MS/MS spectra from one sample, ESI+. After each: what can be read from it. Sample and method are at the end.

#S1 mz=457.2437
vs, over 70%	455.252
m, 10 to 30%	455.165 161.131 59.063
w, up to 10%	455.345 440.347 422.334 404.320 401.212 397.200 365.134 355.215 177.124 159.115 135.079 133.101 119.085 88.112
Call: Small ions: 133.101 C10H13+, 119.085 C9H11+. Retention time: 55 s.

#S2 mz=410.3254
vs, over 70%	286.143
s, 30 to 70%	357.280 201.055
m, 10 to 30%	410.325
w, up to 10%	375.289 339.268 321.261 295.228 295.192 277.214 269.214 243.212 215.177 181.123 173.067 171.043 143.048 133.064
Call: Best ion formula, uncertain: C24H44NO4+. A better scan would help confirm this. Retention time: 35 s.

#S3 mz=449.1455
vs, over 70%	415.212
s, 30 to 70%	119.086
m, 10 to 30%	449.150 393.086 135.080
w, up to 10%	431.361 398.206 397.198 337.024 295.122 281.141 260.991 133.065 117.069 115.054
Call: Small ions: 135.080 C9H11O+, 119.086 C9H11+. Retention time: 51 s.

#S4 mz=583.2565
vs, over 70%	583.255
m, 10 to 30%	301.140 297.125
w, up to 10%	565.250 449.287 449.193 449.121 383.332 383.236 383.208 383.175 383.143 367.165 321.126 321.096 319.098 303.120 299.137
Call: Best ion formula, uncertain: C33H35N4O6+. Retention time: 27 s.
Peak formulas, by exact mass: 297.125: C17H17N2O3+; 299.137: C17H19N2O3+; 301.140: C13H21N2O6+; 303.120: C15H17N3O4+•; 321.096: C14H15N3O6+•; 367.165: C21H23N2O4+; 383.175: C25H23N2O2+; 383.208: C21H27N4O3+; 383.236: C28H31O+; 583.255: precursor

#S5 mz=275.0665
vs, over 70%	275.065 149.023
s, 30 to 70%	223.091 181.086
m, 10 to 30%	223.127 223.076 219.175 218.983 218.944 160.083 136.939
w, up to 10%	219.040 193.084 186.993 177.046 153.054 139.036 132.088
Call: Best ion formula, uncertain: C13H11N2O5+. Retention time: 25 s.

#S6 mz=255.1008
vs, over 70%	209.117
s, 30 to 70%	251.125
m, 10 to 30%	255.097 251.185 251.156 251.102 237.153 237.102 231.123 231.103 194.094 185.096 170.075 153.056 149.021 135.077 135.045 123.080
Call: Unknown. Retention time: 28 s.

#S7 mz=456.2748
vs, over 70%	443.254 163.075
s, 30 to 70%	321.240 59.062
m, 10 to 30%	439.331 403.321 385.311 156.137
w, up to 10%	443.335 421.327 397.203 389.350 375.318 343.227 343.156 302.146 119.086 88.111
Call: Small ions: 119.086 C9H11+, 88.111 C5H14N+. Retention time: 59 s.

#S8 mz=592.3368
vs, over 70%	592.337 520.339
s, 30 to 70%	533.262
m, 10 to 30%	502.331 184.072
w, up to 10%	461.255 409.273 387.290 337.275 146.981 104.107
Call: A weak lead: LPC 22:5, C30H52NO7P, [M+Na]+. This ion alone may not settle the call. Retention time: 87 s.
Peak formulas, by exact mass: 502.331: C26H49NO6P+; 533.262: C27H43NaO7P+; 592.337: precursor

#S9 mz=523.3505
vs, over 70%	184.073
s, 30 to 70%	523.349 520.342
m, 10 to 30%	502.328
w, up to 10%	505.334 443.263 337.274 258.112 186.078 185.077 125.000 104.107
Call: A weak lead: LPC 17:2, C25H48NO7P, [M+NH4]+. Retention time: 77 s.
Peak formulas, by exact mass: 125.000: C2H6O4P+; 184.073: C5H15NO4P+; 337.274: C21H37O3+; 523.349: precursor

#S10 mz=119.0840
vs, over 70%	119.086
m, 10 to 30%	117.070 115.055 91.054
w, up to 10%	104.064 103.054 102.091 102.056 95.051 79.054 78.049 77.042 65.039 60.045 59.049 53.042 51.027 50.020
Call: Small ions: 103.054 C8H7+, 91.054 C7H7+. Retention time: 35 s.

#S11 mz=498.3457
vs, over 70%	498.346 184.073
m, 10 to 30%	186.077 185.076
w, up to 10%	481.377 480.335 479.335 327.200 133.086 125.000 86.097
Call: Best ion formula, uncertain: C24H51NO7P+. The selected precursor is its M+2 isotope peak. Retention time: 85 s.

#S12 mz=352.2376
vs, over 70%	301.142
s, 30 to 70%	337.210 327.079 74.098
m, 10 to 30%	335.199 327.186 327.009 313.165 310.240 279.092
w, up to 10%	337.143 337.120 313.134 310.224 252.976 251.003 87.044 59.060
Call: Small ions: 87.044 C4H7O2+, 59.060 C2H7N2+. Retention time: 9 s.

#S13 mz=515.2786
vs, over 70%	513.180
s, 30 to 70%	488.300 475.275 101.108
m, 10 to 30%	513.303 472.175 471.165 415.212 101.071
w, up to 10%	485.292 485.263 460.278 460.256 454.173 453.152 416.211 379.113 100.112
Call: Small ions: 101.108 C5H13N2+, 101.071 C4H9N2O+, 100.112 C6H14N+. Retention time: 37 s.

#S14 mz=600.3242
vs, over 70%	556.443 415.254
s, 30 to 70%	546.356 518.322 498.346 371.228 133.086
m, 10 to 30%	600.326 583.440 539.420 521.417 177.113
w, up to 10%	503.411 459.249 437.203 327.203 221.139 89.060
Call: Small ions: 133.086 C6H13O3+, 89.060 C4H9O2+. Retention time: 93 s.

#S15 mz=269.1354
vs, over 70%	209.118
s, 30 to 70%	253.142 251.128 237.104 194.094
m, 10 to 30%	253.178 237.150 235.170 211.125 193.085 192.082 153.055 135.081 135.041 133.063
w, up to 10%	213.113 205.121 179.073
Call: No confident match or formula. Retention time: 31 s.

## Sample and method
Run type: pooled QC
Method: QTOF positive mode
Study: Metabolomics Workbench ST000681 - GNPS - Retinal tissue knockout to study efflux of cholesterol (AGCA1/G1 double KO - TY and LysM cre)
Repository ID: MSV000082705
